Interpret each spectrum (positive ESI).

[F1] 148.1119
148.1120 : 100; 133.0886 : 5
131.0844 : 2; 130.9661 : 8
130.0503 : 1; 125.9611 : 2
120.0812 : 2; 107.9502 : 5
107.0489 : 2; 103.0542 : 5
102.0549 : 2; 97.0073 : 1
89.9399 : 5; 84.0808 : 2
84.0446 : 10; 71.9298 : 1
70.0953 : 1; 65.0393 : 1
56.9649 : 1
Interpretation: The ion is C10H14N+. May be an in-source fragment. RT 39 s.

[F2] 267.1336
267.1340 : 100 "precursor"; 250.1433 : 3
250.0702 : 12; 249.0905 : 2
222.1134 : 2 "C12H16NO3+ loss of CH3NO"; 221.1290 : 2 "C12H17N2O2+ loss of CH2O2"
208.0598 : 11 "C10H10NO4+ loss of C3H9N"; 207.0765 : 3 "C10H11N2O3+ loss of C3H8O"
181.0972 : 22 "C9H13N2O2+ loss of C4H6O2"; 167.0821 : 2 "C8H11N2O2+"
166.0858 : 2 "C9H12NO2+"; 164.7994 : 1
154.0859 : 2 "C8H12NO2+"; 152.8449 : 1
152.0702 : 2 "C8H10NO2+"; 147.0575 : 2
137.0455 : 5; 136.0751 : 2 "C8H10NO+"
136.0625 : 1; 133.0461 : 1
123.0443 : 3 "C7H7O2+"; 101.0597 : 2 "C5H9O2+"
95.0603 : 2 "C5H7N2+"; 87.0441 : 16 "C4H7O2+"
86.0965 : 21 "C5H12N+"; 84.0807 : 3 "C5H10N+"
82.0649 : 2 "C5H8N+"; 70.0653 : 2 "C4H8N+"
55.0548 : 1 "C4H7+"
Interpretation: Best ion formula, uncertain: C13H19N2O4+. RT 34 s.

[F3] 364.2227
364.2234 : 100 "precursor"; 318.2172 : 19 "C18H28N3O2+ loss of CH2O2"
171.0746 : 4; 167.1067 : 48 "C10H15O2+"
121.1015 : 15 "C9H13+"; 114.0657 : 4 "C4H8N3O+"
110.0712 : 5 "C5H8N3+"; 93.0701 : 6 "C7H9+"
86.0349 : 9; 84.0810 : 6 "C5H10N+"
81.9780 : 4; 70.0655 : 4 "C4H8N+"
61.8930 : 3
Interpretation: Best ion formula, uncertain: C19H30N3O4+. A better scan would help confirm this. RT 38 s.

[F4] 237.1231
237.1228 : 100 "precursor"; 220.1332 : 48
219.0751 : 4; 192.1011 : 4 "C11H14NO2+ loss of CH3NO"
149.0595 : 10 "C9H9O2+ loss of C3H8N2O"; 124.1131 : 3
123.0553 : 40 "C6H7N2O+"; 120.0810 : 5 "C8H10N+"
107.0490 : 20 "C7H7O+"; 84.0809 : 5 "C5H10N+"
72.0812 : 32 "C4H10N+"
Interpretation: Ion C12H17N2O3+, likely [M+H]+ of C12H16N2O3; structure open. A better scan would help confirm this. RT 37 s.

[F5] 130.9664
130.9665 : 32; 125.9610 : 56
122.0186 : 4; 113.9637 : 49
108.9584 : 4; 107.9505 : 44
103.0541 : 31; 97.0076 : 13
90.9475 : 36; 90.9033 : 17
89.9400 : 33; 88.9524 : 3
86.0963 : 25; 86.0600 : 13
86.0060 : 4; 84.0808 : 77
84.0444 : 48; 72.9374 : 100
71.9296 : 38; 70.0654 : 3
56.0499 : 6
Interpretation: Reads as inorganic or metal-containing ion. RT 39 s.

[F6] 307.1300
307.1284 : 100 "precursor"; 289.1183 : 9 "C15H17N2O4+ loss of H2O"
247.0680 : 27; 152.0706 : 5 "C8H10NO2+"
144.0472 : 4; 130.0869 : 6 "C6H12NO2+"
103.8865 : 4; 95.0610 : 5 "C5H7N2+"
87.0436 : 4 "C4H7O2+"; 84.0806 : 32 "C5H10N+"
70.0653 : 6 "C4H8N+"
Interpretation: Best ion formula, uncertain: C15H19N2O5+. RT 33 s.

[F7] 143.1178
120.0233 : 20; 116.0495 : 3
113.0293 : 3; 102.9702 : 3
98.0966 : 4 "C6H12N+ loss of CH3NO"; 98.0597 : 3
97.0076 : 3; 87.0996 : 2
86.0965 : 100 "C5H12N+ loss of C2H3NO"; 84.9597 : 42
84.0809 : 3; 69.0702 : 4
62.8915 : 3; 52.9537 : 2
Interpretation: Best ion formula, uncertain: C7H15N2O+. May be an in-source fragment. RT 37 s.

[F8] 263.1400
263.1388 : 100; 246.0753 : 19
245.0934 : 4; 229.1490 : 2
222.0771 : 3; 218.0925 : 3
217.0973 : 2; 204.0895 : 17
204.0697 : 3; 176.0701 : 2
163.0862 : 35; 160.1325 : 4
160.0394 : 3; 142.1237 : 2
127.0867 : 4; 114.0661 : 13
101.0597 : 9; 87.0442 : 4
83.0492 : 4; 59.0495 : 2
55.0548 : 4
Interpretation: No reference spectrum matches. No confident formula. Fragments with one fitting formula: 127.0867 C6H11N2O+, 114.0661 C4H8N3O+, 101.0597 C5H9O2+, 87.0442 C4H7O2+, 83.0492 C5H7O+, 59.0495 C3H7O+, 55.0548 C4H7+. RT 34 s.

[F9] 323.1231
323.1240 : 61 "precursor"; 305.1540 : 7
305.1160 : 8; 280.1538 : 7
279.1807 : 9; 270.0670 : 6
264.1349 : 37; 245.1297 : 6
238.1555 : 6; 176.0711 : 7 "C10H10NO2+"
146.0601 : 8 "C9H8NO+"; 138.1027 : 10
130.1651 : 5; 127.0865 : 63 "C6H11N2O+"
123.0794 : 6; 114.0669 : 5
110.0712 : 27; 102.0915 : 9 "C5H12NO+"
95.0605 : 22 "C5H7N2+"; 90.9637 : 6
86.0967 : 7 "C5H12N+"; 84.0808 : 41 "C5H10N+"
72.0810 : 7 "C4H10N+"; 70.0654 : 10 "C4H8N+"
60.0560 : 100; 58.0656 : 5 "C3H8N+"
Interpretation: Best ion formula, uncertain: C15H19N2O6+. A better scan would help confirm this. RT 34 s.

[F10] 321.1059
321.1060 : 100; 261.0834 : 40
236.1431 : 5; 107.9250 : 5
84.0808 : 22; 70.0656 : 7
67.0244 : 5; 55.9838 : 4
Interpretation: Best ion formula, uncertain: C13H18N2NaO6+. A better scan would help confirm this. RT 35 s.

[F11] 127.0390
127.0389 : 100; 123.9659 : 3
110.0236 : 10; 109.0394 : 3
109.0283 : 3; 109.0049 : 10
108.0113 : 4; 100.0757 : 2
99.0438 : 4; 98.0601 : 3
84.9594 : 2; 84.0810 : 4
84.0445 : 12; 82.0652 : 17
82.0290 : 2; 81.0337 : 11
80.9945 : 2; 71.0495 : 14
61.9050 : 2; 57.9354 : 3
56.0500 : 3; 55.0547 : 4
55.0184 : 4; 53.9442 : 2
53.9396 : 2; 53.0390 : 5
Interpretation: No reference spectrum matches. No confident formula. Losses from the precursor: H2O to 109.0283, CO to 99.0438, CH2O2 to 81.0337, C2H2O3 to 53.0390. Fragments with one fitting formula: 109.0283 C6H5O2+, 82.0290 C4H4NO+, 81.0337 C5H5O+, 71.0495 C4H7O+, 55.0547 C4H7+, 55.0184 C3H3O+, 53.0390 C4H5+. RT 38 s.

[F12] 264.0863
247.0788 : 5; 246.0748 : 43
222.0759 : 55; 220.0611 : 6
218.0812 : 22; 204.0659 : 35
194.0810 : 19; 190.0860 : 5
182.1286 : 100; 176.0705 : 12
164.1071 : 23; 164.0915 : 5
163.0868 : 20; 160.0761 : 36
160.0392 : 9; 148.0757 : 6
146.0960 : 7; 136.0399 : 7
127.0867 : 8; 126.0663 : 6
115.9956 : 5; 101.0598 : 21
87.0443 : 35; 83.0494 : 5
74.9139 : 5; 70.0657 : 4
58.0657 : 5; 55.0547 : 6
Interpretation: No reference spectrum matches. No confident formula. Losses from the precursor: C2H2O to 222.0759, CH2O2 to 218.0812, C2H4O2 to 204.0659. Fragments with one fitting formula: 146.0960 C10H12N+, 127.0867 C6H11N2O+, 126.0663 C5H8N3O+, 101.0598 C5H9O2+, 87.0443 C4H7O2+, 83.0494 C5H7O+, 58.0657 C3H8N+, 55.0547 C4H7+. RT 42 s.

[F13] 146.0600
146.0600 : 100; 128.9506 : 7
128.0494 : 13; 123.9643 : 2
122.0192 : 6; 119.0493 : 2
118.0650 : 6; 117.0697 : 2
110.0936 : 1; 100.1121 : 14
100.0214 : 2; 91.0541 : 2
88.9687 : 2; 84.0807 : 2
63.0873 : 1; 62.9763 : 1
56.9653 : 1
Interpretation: The ion is C9H8NO+. RT 41 s.

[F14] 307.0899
307.0896 : 100 "precursor"; 289.1325 : 4
287.3042 : 4; 247.0682 : 7 "C10H12N2NaO4+ loss of C2H4O2"
233.7759 : 4; 161.9859 : 3
130.0864 : 4 "C6H12NO2+"; 122.1167 : 4
122.0723 : 6 "C8H10O+•"; 87.0439 : 7 "C4H7O2+"
84.0808 : 30 "C5H10N+"
Interpretation: Best ion formula, uncertain: C12H16N2NaO6+. A better scan would help confirm this. RT 34 s.

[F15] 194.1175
194.1174 : 100 "precursor"; 166.0861 : 3 "C9H12NO2+ loss of C2H4"
148.1121 : 2; 136.0469 : 2
135.0440 : 60 "C8H7O2+ loss of C3H9N"; 107.0489 : 3 "C7H7O+ loss of C4H9NO"
87.0441 : 3 "C4H7O2+"; 84.0812 : 2
80.0495 : 3 "C5H6N+"; 58.0655 : 17 "C3H8N+"
Interpretation: [M]+ of C11H16NO2; best candidate, uncertain: (4-carboxyphenyl)methyl-trimethylazanium, C[N+](C)(C)Cc1ccc(C(=O)O)cc1. RT 39 s.
Chance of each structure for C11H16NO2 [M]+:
  0.57 (4-carboxyphenyl)methyl-trimethylazanium, C[N+](C)(C)Cc1ccc(C(=O)O)cc1
  0.06 (3-carboxyphenyl)methyl-trimethylazanium, C[N+](C)(C)Cc1cccc(C(=O)O)c1
  0.37 none of these

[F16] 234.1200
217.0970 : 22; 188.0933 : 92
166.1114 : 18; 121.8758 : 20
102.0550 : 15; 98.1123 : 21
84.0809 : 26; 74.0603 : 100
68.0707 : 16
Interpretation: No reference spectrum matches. No confident formula. Fragments with one fitting formula: 102.0550 C4H8NO2+, 84.0809 C5H10N+, 74.0603 C3H8NO+. RT 40 s.

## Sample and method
Sample origin: Mus musculus
Mass spectrometer: Q Exactive
Study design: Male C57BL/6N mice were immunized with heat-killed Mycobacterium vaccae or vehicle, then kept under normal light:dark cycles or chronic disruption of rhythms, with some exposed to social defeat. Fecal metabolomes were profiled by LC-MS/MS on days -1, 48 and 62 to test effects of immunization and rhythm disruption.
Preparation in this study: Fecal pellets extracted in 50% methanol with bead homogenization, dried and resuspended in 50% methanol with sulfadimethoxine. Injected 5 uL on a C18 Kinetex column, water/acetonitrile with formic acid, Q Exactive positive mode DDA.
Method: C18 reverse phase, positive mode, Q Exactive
Latitude and longitude as deposited: 40.10 N, 107.25 W
Social defeat: SD
Material: feces
Time: day 48
Strain: C57BL/6N
Treatment: vehicle (borate-buffered saline)
Setting: chronic disruption of rhythms
Title: ONR Primary - Stool
Tags: GNPS, stool, sleep, metabolomics
